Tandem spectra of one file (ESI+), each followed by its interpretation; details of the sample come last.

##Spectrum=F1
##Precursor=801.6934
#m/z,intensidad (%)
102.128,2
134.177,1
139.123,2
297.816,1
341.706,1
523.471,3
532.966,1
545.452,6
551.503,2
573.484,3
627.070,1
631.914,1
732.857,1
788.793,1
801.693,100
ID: Ion formula C49H94NaO6+; adduct and structure open. This scan alone may not settle the call. RT = 11.7 min Energy setting: 21.

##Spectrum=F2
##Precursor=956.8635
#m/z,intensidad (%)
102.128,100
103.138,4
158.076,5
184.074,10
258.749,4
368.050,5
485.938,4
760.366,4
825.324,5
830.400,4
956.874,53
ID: Tentative composition C61H114NO6+. Estimated probability 0.63. RT = 11.7 min Energy setting: 21.

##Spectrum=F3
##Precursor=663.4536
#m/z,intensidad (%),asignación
439.203,6,C26H32O4P+
495.265,53,C30H40O4P+
496.268,1,
551.328,57,C34H48O4P+
552.332,2,
607.390,46,C38H56O4P+
608.394,2,
663.453,100,C42H64O4P+ precursor
ID: [M+H]+ of C42H63O4P; probably Tris(2,4-di-tert-butylphenyl)phosphate, CC(C)(C)c1ccc(OP(=O)(Oc2ccc(C(C)(C)C)cc2C(C)(C)C)Oc2ccc(C(C)(C)C)cc2C(C)(C)C)c(C(C)(C)C)c1 or a near isomer. Likely class: Organic phosphoric acids and derivatives. Estimated probability 0.75. RT = 11.7 min Energy setting: 21.
Ranked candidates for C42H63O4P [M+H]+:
  Tris(2,4-di-tert-butylphenyl)phosphate, CC(C)(C)c1ccc(OP(=O)(Oc2ccc(C(C)(C)C)cc2C(C)(C)C)Oc2ccc(C(C)(C)C)cc2C(C)(C)C)c(C(C)(C)C)c1 40%
  tris(3,5-ditert-butylphenyl) phosphate, CC(C)(C)c1cc(OP(=O)(Oc2cc(C(C)(C)C)cc(C(C)(C)C)c2)Oc2cc(C(C)(C)C)cc(C(C)(C)C)c2)cc(C(C)(C)C)c1 4%
  other 56%

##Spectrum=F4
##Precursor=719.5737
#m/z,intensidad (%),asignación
351.229,15,C22H32NaO2+
369.352,1,
719.573,100,C49H76NaO2+ precursor
ID: Likely the lipid CE 22:6 (C49H76O2, [M+Na]+). Estimated probability 0.79. RT = 11.7 min Energy setting: 21.

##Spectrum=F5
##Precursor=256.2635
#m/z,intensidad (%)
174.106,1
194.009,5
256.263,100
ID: Ion formula C16H34NO+; adduct and structure open. May be an in-source fragment. RT = 11.7 min Energy setting: 21.

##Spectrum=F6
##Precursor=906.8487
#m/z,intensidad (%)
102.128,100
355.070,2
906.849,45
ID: Tentative composition C57H112NO6+. Estimated probability 0.82. RT = 11.8 min Energy setting: 21.

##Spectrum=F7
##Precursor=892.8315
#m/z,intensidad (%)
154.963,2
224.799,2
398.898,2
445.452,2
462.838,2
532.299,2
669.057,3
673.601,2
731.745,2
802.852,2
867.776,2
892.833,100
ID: Tentative composition C56H110NO6+. This scan alone may not settle the call. RT = 11.8 min Energy setting: 21.

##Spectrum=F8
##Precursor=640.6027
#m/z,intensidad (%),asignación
97.024,6,
102.128,13,
127.921,6,
257.753,6,
292.183,6,
369.351,100,C27H45+
541.245,6,
ID: Tentative composition C43H78NO2+. Likely class: Steroids and steroid derivatives. Estimated probability 0.75. RT = 11.8 min Energy setting: 21.

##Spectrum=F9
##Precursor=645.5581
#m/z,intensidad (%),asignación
277.214,10,C16H30NaO2+
369.351,1,C27H45+
645.558,100,C43H74NaO2+ precursor
ID: Tentatively the lipid CE 16:1 (C43H74O2, [M+Na]+). Estimated probability 0.69. RT = 11.8 min Energy setting: 21.

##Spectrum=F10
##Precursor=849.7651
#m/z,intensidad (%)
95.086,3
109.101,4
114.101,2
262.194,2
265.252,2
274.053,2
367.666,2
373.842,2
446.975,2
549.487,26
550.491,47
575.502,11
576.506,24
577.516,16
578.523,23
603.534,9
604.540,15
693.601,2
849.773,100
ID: No formula scored well. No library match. RT = 11.8 min Energy setting: 21.

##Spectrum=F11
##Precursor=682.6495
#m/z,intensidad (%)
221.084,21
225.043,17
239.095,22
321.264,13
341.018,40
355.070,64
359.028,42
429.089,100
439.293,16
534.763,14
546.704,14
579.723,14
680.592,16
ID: Likely siloxane background ion. Estimated probability 0.95. RT = 11.8 min Energy setting: 21.

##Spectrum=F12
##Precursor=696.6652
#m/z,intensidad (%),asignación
74.096,100,
102.128,17,
127.135,14,
130.872,14,
158.964,21,
311.295,20,C20H39O2+
327.229,42,
328.234,36,
405.717,13,
622.877,14,
ID: Tentative composition C47H86NO2+. Estimated probability 0.71. RT = 11.8 min Energy setting: 21.

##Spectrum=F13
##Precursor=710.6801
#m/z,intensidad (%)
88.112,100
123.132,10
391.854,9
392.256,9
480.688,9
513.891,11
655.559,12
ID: Tentative composition C48H88NO2+. This scan alone may not settle the call. Estimated probability 0.79. RT = 11.8 min Energy setting: 21.

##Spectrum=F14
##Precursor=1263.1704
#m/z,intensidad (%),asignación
147.118,5,C11H15+
347.970,5,
369.352,100,C27H45+
370.355,25,
565.369,6,
640.605,10,
641.609,8,
816.793,6,
1048.560,7,
ID: Tentatively the lipid CE 16:1 (C43H74O2, [2M+NH4]+). Another ion of the same compound would help confirm this. Estimated probability 0.66. RT = 11.8 min Energy setting: 21.

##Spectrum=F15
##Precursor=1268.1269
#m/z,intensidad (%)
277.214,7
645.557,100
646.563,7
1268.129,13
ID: Tentative composition C86H148NaO4+. Some main peaks are unassigned, so the spectrum may be mixed. RT = 11.8 min Energy setting: 21.

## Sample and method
Sample origin: Homo sapiens; human cytomegalovirus
MS platform: Thermo Orbitrap Exploris 240
Preparation in this study: Cells scraped in cold 50% methanol, two chloroform extractions, dried under nitrogen, resuspended in chloroform:methanol:isopropanol 1:1:1. Reversed-phase Kinetex C18 LC, Orbitrap Exploris 240, positive mode.
Study design: Human foreskin fibroblasts infected with HCMV were treated with the viral DNA synthesis inhibitor phosphonoacetic acid or water vehicle. The study tests whether late viral gene expression is required for the increase in phosphatidylcholine lipids seen in infection.
This injection: treatment: HCMV infection with phosphonoacetic acid; strain: primary human foreskin fibroblasts (HFF); method: positive mode, reversed phase C18; dose: 100 ug/mL; time: 72 hours post infection; material: cultured primary fibroblast cells
Study: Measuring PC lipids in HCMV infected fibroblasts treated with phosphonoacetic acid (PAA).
